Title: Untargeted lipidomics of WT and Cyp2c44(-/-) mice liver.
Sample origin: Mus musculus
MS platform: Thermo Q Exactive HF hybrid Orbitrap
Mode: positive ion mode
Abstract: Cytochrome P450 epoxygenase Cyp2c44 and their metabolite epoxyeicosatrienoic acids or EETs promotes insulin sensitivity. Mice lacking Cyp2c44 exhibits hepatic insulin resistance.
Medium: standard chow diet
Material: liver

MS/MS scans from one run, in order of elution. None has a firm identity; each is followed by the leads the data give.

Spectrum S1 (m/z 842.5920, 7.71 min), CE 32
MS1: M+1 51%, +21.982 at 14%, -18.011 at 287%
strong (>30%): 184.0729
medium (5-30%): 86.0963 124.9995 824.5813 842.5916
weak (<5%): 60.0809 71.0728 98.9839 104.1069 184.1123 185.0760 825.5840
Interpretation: Tentatively the lipid PC 38:4;O2 (C46H84NO10P, [M+H]+).
Peak formulas, by exact mass: 842.5916 C46H85NO10P+ (precursor) | 824.5813 C46H83NO9P+ (loss of H2O) | 184.0729 C5H15NO4P+ | 124.9995 C2H6O4P+ | 86.0963 C5H12N+ | 60.0809 C3H10N+

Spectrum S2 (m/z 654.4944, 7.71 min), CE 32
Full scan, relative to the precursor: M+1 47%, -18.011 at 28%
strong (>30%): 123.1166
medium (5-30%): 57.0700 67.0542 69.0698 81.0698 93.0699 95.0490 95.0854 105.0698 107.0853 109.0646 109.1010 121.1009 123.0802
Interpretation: Likely formula C37H64O8 ([M+NH4]+, ion C37H68NO8+).
Peak formulas, by exact mass: 109.1010 C8H13+ | 109.0646 C7H9O+ | 107.0853 C8H11+ | 105.0698 C8H9+ | 95.0854 C7H11+ | 95.0490 C6H7O+ | 93.0699 C7H9+ | 81.0698 C6H9+ | 69.0698 C5H9+ | 67.0542 C5H7+ | 57.0700 C4H9+

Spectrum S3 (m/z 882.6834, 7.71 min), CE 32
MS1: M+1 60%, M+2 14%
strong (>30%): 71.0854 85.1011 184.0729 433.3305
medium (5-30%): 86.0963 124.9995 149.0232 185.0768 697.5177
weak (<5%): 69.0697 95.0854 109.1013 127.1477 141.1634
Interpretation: Fragments with one fitting formula: 86.0963 C5H12N+, 85.1011 C6H13+, 71.0854 C5H11+. Formula: undetermined. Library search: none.

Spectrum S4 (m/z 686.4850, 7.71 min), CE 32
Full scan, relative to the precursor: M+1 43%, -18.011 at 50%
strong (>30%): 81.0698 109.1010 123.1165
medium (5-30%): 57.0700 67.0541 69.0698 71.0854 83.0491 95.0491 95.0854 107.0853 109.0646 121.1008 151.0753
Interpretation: Fragments with one fitting formula: 109.1010 C8H13+, 107.0853 C8H11+, 95.0854 C7H11+, 81.0698 C6H9+, 71.0854 C5H11+, 69.0698 C5H9+, 67.0541 C5H7+, 57.0700 C4H9+. Candidate ion formulas, none certain: C37H68NO10+, score 0.41. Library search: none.

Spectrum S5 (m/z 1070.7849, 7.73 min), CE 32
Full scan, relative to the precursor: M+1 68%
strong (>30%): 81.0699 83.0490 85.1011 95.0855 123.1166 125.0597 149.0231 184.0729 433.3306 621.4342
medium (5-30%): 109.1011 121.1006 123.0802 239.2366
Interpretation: Fragments with one fitting formula: 109.1011 C8H13+, 95.0855 C7H11+, 85.1011 C6H13+, 81.0699 C6H9+. Formula: undetermined. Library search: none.

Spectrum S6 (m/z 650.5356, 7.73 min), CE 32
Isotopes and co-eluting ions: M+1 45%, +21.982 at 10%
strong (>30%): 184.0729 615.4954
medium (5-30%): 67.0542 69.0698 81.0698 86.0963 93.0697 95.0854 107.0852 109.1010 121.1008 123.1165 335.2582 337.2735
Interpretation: Neutral losses: H2O + NH3 to 615.4954. Fragments with one fitting formula: 109.1010 C8H13+, 107.0852 C8H11+, 95.0854 C7H11+, 93.0697 C7H9+, 86.0963 C5H12N+, 81.0698 C6H9+, 69.0698 C5H9+, 67.0542 C5H7+. Formula: undetermined. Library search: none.

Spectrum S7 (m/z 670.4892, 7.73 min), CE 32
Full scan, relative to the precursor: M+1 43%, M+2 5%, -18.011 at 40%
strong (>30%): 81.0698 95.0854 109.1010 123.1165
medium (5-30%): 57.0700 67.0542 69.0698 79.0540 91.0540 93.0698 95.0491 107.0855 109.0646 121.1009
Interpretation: Fragments with one fitting formula: 109.1010 C8H13+, 107.0855 C8H11+, 95.0854 C7H11+, 93.0698 C7H9+, 91.0540 C7H7+, 81.0698 C6H9+, 79.0540 C6H7+, 69.0698 C5H9+, 67.0542 C5H7+, 57.0700 C4H9+. Candidate ion formulas, none certain: C37H68NO9+, score 0.48. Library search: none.

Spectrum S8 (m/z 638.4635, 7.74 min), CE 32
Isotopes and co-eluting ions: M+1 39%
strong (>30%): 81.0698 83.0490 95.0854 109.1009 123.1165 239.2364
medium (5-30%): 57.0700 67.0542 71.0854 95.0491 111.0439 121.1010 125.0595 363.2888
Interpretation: Likely formula C36H60O8 ([M+NH4]+, ion C36H64NO8+).
Peak formulas, by exact mass: 363.2888 C23H39O3+ | 239.2364 C16H31O+ | 125.0595 C7H9O2+ | 111.0439 C6H7O2+ | 109.1009 C8H13+ | 95.0854 C7H11+ | 95.0491 C6H7O+ | 83.0490 C5H7O+ | 81.0698 C6H9+ | 71.0854 C5H11+ | 67.0542 C5H7+ | 57.0700 C4H9+

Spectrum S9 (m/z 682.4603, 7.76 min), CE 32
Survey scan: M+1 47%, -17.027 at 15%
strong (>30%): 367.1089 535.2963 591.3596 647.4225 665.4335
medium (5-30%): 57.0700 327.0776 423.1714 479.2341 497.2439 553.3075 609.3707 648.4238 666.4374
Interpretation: Neutral losses: NH3 to 665.4335, H2O + NH3 to 647.4225. Fragments with one fitting formula: 57.0700 C4H9+. Formula: undetermined. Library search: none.

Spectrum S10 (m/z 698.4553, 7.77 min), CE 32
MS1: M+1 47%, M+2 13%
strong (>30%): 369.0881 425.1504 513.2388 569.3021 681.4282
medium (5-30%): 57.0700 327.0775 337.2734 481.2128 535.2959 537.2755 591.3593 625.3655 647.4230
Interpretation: Neutral losses: NH3 to 681.4282. Fragments with one fitting formula: 57.0700 C4H9+. Formula: undetermined. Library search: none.

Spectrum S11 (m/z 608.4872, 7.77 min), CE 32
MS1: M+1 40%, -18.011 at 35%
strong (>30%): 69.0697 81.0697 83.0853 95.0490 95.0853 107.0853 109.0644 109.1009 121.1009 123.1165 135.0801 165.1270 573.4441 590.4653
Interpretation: Best ion formula, uncertain: C36H66NO6+.
Peak formulas, by exact mass: 165.1270 C11H17O+ | 135.0801 C9H11O+ | 109.1009 C8H13+ | 109.0644 C7H9O+ | 107.0853 C8H11+ | 95.0853 C7H11+ | 95.0490 C6H7O+ | 83.0853 C6H11+ | 81.0697 C6H9+ | 69.0697 C5H9+

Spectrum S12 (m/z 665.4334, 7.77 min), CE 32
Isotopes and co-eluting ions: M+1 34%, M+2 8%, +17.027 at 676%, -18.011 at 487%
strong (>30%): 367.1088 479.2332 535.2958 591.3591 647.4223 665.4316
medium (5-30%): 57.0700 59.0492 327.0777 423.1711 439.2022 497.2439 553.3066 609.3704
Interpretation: Neutral losses: H2O to 647.4223, C4H8 to 609.3704. Fragments with one fitting formula: 59.0492 C3H7O+, 57.0700 C4H9+. Candidate ion formulas, none certain: C41H62O5P+, score 0.20; C31H61N4O11+, score 0.13. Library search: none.

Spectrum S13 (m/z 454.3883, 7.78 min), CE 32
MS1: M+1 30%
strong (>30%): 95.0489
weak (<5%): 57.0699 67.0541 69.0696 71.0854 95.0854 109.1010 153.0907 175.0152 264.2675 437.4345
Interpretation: Candidate ion formulas, none certain: C27H52NO4+, score 0.81. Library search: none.

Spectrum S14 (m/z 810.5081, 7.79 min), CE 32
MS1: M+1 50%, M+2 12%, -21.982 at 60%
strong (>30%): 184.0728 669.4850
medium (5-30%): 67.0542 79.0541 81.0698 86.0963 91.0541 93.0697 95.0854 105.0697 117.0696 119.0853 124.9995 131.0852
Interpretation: Ion formula C47H73NO8P+; adduct and structure open. Class: Glycerophospholipids.
Peak formulas, by exact mass: 184.0728 C5H15NO4P+ | 131.0852 C10H11+ | 124.9995 C2H6O4P+ | 119.0853 C9H11+ | 117.0696 C9H9+ | 105.0697 C8H9+ | 95.0854 C7H11+ | 93.0697 C7H9+ | 91.0541 C7H7+ | 86.0963 C5H12N+ | 81.0698 C6H9+ | 79.0541 C6H7+ | 67.0542 C5H7+

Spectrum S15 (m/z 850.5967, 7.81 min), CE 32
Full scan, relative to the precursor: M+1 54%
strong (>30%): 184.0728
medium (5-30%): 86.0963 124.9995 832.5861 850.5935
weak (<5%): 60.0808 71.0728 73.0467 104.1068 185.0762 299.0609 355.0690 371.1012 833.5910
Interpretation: Tentatively the lipid PC 40:6;O (C48H84NO9P, [M+H]+).
Peak formulas, by exact mass: 850.5935 C48H85NO9P+ (precursor) | 832.5861 C48H83NO8P+ (loss of H2O) | 184.0728 C5H15NO4P+ | 124.9995 C2H6O4P+ | 86.0963 C5H12N+ | 60.0808 C3H10N+

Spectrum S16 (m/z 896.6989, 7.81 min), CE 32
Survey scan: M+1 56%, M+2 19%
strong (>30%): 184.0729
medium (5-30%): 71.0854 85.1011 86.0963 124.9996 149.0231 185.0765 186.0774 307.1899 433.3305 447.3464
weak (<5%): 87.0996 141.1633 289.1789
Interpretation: Fragments with one fitting formula: 86.0963 C5H12N+, 85.1011 C6H13+, 71.0854 C5H11+. Formula: undetermined. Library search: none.

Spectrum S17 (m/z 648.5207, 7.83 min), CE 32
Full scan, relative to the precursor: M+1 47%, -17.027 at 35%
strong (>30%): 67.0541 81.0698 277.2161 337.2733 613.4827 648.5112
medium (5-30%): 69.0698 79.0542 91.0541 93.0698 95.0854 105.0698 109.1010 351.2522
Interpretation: Best ion formula, uncertain: C39H70NO6+.
Peak formulas, by exact mass: 648.5112 C39H70NO6+ (precursor) | 613.4827 C39H65O5+ (loss of H2O + NH3) | 351.2522 C21H35O4+ | 337.2733 C21H37O3+ | 277.2161 C18H29O2+ | 109.1010 C8H13+ | 105.0698 C8H9+ | 95.0854 C7H11+ | 93.0698 C7H9+ | 91.0541 C7H7+ | 81.0698 C6H9+ | 79.0542 C6H7+ | 69.0698 C5H9+ | 67.0541 C5H7+

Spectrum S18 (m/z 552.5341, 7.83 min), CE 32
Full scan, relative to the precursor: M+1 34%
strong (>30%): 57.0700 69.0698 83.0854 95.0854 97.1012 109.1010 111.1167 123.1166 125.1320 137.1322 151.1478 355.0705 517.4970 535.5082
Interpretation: Best ion formula, uncertain: C35H70NO3+.
Peak formulas, by exact mass: 535.5082 C35H67O3+ (loss of NH3) | 517.4970 C35H65O2+ (loss of H2O + NH3) | 151.1478 C11H19+ | 137.1322 C10H17+ | 125.1320 C9H17+ | 111.1167 C8H15+ | 109.1010 C8H13+ | 97.1012 C7H13+ | 95.0854 C7H11+ | 83.0854 C6H11+ | 69.0698 C5H9+ | 57.0700 C4H9+

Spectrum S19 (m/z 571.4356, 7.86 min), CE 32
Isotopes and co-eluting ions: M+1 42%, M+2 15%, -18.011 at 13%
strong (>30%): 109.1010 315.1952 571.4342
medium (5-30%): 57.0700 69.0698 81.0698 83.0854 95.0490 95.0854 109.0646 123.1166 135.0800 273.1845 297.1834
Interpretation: Best ion formula, uncertain: C36H59O5+.
Peak formulas, by exact mass: 571.4342 C36H59O5+ (precursor) | 315.1952 C20H27O3+ | 297.1834 C20H25O2+ | 273.1845 C18H25O2+ | 135.0800 C9H11O+ | 109.1010 C8H13+ | 109.0646 C7H9O+ | 95.0854 C7H11+ | 95.0490 C6H7O+ | 83.0854 C6H11+ | 81.0698 C6H9+ | 69.0698 C5H9+ | 57.0700 C4H9+

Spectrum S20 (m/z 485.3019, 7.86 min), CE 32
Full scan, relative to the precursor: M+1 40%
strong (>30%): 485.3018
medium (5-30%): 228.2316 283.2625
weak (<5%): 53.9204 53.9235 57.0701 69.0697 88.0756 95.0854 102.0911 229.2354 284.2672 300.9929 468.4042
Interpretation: Fragments with one fitting formula: 95.0854 C7H11+, 88.0756 C4H10NO+, 69.0697 C5H9+, 57.0701 C4H9+. Formula: undetermined. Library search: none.

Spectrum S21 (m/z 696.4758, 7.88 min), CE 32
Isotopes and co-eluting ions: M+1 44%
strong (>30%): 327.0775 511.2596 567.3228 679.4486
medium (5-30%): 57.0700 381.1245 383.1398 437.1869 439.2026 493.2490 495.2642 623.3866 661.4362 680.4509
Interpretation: Best ion formula, uncertain: C42H67NO5P+.
Peak formulas, by exact mass: 679.4486 C42H64O5P+ (loss of NH3) | 661.4362 C42H62O4P+ (loss of H2O + NH3) | 623.3866 C38H56O5P+ (loss of C4H11N) | 567.3228 C34H48O5P+ (loss of C8H19N) | 511.2596 C30H40O5P+ (loss of C12H27N) | 495.2642 C30H40O4P+ | 439.2026 C26H32O4P+ | 383.1398 C22H24O4P+ | 327.0775 C18H16O4P+ | 57.0700 C4H9+

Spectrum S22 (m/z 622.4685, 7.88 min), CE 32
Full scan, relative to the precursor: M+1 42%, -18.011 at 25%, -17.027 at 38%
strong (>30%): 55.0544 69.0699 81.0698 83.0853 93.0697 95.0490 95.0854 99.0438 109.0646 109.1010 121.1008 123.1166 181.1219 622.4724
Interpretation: Best ion formula, uncertain: C36H64NO7+.
Peak formulas, by exact mass: 622.4724 C36H64NO7+ (precursor) | 181.1219 C11H17O2+ | 109.1010 C8H13+ | 109.0646 C7H9O+ | 99.0438 C5H7O2+ | 95.0854 C7H11+ | 95.0490 C6H7O+ | 93.0697 C7H9+ | 83.0853 C6H11+ | 81.0698 C6H9+ | 69.0699 C5H9+ | 55.0544 C4H7+

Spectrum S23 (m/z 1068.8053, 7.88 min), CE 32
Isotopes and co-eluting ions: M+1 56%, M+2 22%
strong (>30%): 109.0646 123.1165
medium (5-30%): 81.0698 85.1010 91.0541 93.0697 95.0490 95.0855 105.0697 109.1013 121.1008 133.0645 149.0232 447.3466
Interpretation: Fragments with one fitting formula: 109.1013 C8H13+, 105.0697 C8H9+, 95.0855 C7H11+, 93.0697 C7H9+, 91.0541 C7H7+, 85.1010 C6H13+, 81.0698 C6H9+. Formula: undetermined. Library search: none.

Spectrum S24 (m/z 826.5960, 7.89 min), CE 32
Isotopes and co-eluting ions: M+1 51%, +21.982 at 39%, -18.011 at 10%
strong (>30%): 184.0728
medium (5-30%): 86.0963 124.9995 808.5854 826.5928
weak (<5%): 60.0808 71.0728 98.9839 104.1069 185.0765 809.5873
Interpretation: Likely formula C46H84NO9P ([M+H]+, ion C46H85NO9P+). Class: Glycerophospholipids.
Peak formulas, by exact mass: 826.5928 C46H85NO9P+ (precursor) | 808.5854 C46H83NO8P+ (loss of H2O) | 184.0728 C5H15NO4P+ | 124.9995 C2H6O4P+ | 86.0963 C5H12N+ | 60.0808 C3H10N+

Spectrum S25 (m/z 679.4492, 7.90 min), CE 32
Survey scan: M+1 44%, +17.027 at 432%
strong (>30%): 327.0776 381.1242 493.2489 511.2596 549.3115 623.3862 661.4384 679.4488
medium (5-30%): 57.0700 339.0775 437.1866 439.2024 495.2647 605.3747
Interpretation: Likely formula C42H63O5P ([M+H]+, ion C42H64O5P+). Class: Organic phosphoric acids and derivatives.
Possible structures for C42H63O5P [M+H]+ (probability): CC(C)(C)c1ccc(OP(=O)(Oc2ccc(C(C)(C)C)cc2C(C)(C)C)Oc2ccc(C(C)(C)CO)cc2C(C)(C)C)c(C(C)(C)C)c1 (in silico) (0.08) | CC(C)(C)c1ccc(OP(=O)(Oc2ccc(C(C)(C)C)cc2C(C)(C)C)Oc2ccc(C(C)(C)C)cc2C(C)(C)CO)c(C(C)(C)C)c1 (in silico) (0.04) | not listed (0.88)
Peak formulas, by exact mass: 679.4488 C42H64O5P+ (precursor) | 661.4384 C42H62O4P+ (loss of H2O) | 623.3862 C38H56O5P+ (loss of C4H8) | 605.3747 C38H54O4P+ (loss of C4H10O) | 549.3115 C34H46O4P+ (loss of C8H18O) | 511.2596 C30H40O5P+ (loss of C12H24) | 495.2647 C30H40O4P+ (loss of C12H24O) | 493.2489 C30H38O4P+ (loss of C12H26O) | 439.2024 C26H32O4P+ | 437.1866 C26H30O4P+ | 381.1242 C22H22O4P+ | 57.0700 C4H9+

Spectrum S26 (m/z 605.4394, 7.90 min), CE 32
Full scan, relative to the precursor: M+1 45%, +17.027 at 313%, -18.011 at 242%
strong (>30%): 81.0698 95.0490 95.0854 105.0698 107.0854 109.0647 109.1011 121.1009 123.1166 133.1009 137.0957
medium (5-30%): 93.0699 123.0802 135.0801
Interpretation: Best ion formula, uncertain: C36H61O7+. This ion alone may not settle the call.
Peak formulas, by exact mass: 137.0957 C9H13O+ | 135.0801 C9H11O+ | 133.1009 C10H13+ | 109.1011 C8H13+ | 109.0647 C7H9O+ | 107.0854 C8H11+ | 105.0698 C8H9+ | 95.0854 C7H11+ | 95.0490 C6H7O+ | 93.0699 C7H9+ | 81.0698 C6H9+

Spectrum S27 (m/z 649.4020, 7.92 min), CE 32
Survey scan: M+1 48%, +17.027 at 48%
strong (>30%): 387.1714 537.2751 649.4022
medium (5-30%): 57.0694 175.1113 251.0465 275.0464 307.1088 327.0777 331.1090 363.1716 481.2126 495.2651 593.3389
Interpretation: Best ion formula, uncertain: C40H58O5P+. This ion alone may not settle the call.
Peak formulas, by exact mass: 649.4022 C40H58O5P+ (precursor) | 593.3389 C36H50O5P+ (loss of C4H8) | 537.2751 C32H42O5P+ (loss of C8H16) | 495.2651 C30H40O4P+ (loss of C10H18O) | 481.2126 C28H34O5P+ (loss of C12H24) | 387.1714 C22H28O4P+ | 363.1716 C20H28O4P+ | 307.1088 C16H20O4P+ | 275.0464 C14H12O4P+ | 251.0465 C12H12O4P+ | 175.1113 C12H15O+ | 57.0694 C4H9+

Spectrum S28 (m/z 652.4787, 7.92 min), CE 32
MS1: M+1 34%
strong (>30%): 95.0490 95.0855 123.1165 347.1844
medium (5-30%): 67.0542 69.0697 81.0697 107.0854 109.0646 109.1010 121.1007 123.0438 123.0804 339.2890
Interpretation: Best ion formula, uncertain: C37H66NO8+.
Peak formulas, by exact mass: 347.1844 C20H27O5+ | 339.2890 C21H39O3+ | 123.0438 C7H7O2+ | 109.1010 C8H13+ | 109.0646 C7H9O+ | 107.0854 C8H11+ | 95.0855 C7H11+ | 95.0490 C6H7O+ | 81.0697 C6H9+ | 69.0697 C5H9+ | 67.0542 C5H7+

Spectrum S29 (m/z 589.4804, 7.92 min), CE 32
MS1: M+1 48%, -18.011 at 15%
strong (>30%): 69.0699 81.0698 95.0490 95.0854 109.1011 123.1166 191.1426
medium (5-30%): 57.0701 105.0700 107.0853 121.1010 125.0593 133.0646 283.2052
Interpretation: Fragments with one fitting formula: 109.1011 C8H13+, 107.0853 C8H11+, 105.0700 C8H9+, 95.0854 C7H11+, 81.0698 C6H9+, 69.0699 C5H9+, 57.0701 C4H9+. Candidate ion formulas, none certain: C37H65O5+, score 0.44. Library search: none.
